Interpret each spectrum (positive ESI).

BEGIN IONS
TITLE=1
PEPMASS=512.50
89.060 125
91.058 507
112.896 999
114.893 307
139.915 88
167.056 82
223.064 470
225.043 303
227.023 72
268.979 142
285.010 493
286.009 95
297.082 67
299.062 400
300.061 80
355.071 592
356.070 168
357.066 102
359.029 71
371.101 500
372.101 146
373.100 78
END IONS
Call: Likely siloxane background ion. A better scan would help confirm this. Estimated probability 0.93. Retention time: 20.9 min.

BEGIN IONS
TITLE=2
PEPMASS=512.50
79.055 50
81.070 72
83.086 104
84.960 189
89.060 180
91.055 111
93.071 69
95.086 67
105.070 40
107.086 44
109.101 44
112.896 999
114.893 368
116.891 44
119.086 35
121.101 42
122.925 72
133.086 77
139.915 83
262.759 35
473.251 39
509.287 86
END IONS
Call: No formula scored well. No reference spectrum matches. Retention time: 15.0 min.

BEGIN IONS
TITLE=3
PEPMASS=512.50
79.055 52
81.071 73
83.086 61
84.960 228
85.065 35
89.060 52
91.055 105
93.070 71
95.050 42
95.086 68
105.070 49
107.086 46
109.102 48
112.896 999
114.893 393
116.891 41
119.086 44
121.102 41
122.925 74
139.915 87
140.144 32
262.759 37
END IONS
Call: Likely inorganic or metal-containing ion. A better scan would help confirm this. Estimated probability 0.78. Retention time: 12.4 min.

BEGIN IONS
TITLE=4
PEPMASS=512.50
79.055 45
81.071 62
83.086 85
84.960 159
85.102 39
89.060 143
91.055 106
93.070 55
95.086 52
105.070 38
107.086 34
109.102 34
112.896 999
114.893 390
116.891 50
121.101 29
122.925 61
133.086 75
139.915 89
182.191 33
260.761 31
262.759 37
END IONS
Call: No formula scored well. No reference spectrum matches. Retention time: 15.8 min.

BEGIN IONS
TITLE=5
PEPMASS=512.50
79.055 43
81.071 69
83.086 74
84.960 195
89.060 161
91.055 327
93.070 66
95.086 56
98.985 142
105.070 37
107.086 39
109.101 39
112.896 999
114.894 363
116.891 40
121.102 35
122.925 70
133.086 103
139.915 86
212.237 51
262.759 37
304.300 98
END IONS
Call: Likely inorganic or metal-containing ion. A better scan would help confirm this. Estimated probability 0.78. Retention time: 14.1 min.

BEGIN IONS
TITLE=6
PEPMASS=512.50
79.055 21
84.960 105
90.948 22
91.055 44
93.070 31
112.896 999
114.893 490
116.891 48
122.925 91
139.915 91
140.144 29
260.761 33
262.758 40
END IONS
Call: Likely inorganic or metal-containing ion. Estimated probability 0.80. Retention time: 29.1 min.

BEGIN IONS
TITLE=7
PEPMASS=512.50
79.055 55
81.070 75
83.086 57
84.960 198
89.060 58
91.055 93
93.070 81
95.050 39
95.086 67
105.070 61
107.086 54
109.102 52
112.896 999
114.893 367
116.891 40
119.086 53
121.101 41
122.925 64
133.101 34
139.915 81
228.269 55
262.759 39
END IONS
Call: Likely inorganic or metal-containing ion. A better scan would help confirm this. Estimated probability 0.78. Retention time: 11.6 min.

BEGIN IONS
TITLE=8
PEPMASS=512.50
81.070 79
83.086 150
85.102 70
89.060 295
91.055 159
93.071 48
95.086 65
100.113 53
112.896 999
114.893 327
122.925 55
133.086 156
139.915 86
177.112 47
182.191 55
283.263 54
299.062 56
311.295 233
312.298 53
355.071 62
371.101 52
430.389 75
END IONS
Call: Likely siloxane background ion. A better scan would help confirm this. Estimated probability 0.93. Retention time: 19.2 min.

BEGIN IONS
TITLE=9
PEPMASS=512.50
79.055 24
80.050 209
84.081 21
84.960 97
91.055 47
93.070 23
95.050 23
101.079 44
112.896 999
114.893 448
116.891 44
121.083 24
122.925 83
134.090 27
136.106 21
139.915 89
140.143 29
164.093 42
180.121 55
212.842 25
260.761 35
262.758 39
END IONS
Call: Likely inorganic or metal-containing ion. A better scan would help confirm this. Estimated probability 0.78. Retention time: 2.1 min.

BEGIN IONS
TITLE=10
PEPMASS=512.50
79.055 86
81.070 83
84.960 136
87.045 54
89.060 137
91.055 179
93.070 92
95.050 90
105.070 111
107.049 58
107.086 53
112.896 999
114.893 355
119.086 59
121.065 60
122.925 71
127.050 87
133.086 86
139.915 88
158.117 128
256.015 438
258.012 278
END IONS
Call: Likely inorganic or metal-containing ion. A better scan would help confirm this. Estimated probability 0.78. Retention time: 4.0 min.

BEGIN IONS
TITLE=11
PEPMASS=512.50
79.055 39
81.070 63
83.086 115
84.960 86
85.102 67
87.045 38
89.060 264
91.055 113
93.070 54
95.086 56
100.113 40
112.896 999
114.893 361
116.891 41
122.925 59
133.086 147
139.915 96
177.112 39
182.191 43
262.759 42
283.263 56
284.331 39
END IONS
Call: No formula scored well. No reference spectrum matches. Retention time: 17.5 min.

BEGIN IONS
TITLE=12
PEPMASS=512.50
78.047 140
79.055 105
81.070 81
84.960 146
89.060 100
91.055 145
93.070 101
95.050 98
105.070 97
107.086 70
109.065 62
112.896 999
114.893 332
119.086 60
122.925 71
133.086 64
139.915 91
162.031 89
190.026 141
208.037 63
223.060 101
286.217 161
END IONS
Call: Likely inorganic or metal-containing ion. A better scan would help confirm this. Estimated probability 0.78. Retention time: 4.8 min.

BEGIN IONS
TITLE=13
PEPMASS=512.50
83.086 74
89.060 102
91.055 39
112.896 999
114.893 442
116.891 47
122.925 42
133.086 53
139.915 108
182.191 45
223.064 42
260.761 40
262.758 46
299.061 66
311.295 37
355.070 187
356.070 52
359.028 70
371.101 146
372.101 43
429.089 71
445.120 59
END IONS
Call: No formula scored well. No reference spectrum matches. Retention time: 24.3 min.

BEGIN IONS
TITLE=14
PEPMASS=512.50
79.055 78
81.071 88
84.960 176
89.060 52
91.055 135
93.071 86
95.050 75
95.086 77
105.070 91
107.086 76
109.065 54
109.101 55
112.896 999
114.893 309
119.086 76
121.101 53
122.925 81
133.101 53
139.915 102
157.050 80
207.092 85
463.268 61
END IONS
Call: Likely inorganic or metal-containing ion. A better scan would help confirm this. Estimated probability 0.78. Retention time: 7.4 min.

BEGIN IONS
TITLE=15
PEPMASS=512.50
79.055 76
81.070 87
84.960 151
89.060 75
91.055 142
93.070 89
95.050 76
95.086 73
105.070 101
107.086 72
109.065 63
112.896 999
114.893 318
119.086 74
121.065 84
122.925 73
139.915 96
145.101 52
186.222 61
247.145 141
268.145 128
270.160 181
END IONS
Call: Likely inorganic or metal-containing ion. A better scan would help confirm this. Estimated probability 0.78. Retention time: 5.7 min.

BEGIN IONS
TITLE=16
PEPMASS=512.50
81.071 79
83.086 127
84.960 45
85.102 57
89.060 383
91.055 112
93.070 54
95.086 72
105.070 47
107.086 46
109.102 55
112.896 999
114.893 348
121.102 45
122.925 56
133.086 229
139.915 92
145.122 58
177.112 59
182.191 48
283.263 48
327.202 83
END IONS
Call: Likely siloxane background ion. A better scan would help confirm this. Estimated probability 0.93. Retention time: 18.4 min.

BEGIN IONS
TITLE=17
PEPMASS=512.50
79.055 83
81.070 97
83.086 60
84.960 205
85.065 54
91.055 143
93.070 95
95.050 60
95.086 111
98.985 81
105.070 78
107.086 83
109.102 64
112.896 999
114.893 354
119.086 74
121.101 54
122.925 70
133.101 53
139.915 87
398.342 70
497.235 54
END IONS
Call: Likely inorganic or metal-containing ion. A better scan would help confirm this. Estimated probability 0.78. Retention time: 9.0 min.

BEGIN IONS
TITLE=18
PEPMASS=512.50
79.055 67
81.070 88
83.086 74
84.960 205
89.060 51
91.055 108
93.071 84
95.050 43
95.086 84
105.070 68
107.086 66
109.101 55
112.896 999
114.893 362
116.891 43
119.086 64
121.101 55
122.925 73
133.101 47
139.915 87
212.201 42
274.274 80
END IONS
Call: Likely inorganic or metal-containing ion. A better scan would help confirm this. Estimated probability 0.78. Retention time: 10.7 min.

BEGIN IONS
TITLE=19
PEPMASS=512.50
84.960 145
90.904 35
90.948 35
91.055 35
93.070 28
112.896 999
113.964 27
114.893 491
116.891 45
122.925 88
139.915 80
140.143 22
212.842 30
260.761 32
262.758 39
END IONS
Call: Likely inorganic or metal-containing ion. Estimated probability 0.80. Retention time: 27.7 min.

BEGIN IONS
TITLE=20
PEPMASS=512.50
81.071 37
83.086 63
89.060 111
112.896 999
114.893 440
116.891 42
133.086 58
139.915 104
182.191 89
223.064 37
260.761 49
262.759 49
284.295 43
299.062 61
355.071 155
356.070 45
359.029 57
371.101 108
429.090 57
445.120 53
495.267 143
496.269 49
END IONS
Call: Likely siloxane background ion. A better scan would help confirm this. Estimated probability 0.93. Retention time: 22.6 min.

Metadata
Source given for the study: Water
Method: pre-defined method, reversed-phase LC-HRMS
Material: river water passive sampler extract
